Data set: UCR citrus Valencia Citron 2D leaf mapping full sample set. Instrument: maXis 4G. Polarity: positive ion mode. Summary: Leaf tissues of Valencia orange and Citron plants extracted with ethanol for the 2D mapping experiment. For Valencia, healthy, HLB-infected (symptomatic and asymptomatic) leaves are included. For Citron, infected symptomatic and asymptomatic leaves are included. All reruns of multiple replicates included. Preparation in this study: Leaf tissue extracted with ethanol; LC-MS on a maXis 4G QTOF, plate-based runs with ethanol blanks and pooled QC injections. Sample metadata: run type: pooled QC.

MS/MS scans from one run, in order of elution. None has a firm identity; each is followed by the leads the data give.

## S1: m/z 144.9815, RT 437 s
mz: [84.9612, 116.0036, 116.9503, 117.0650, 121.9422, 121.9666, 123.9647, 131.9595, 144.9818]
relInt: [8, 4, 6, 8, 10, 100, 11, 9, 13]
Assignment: Likely inorganic or metal-containing ion.

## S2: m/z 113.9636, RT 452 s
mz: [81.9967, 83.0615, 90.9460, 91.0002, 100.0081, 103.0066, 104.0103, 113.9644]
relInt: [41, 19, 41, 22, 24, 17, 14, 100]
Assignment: Likely inorganic or metal-containing ion. This scan alone may not settle the call.

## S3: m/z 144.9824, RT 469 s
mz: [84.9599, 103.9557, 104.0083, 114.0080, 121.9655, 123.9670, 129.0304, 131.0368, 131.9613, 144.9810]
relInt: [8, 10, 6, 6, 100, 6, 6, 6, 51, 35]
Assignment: Likely inorganic or metal-containing ion.
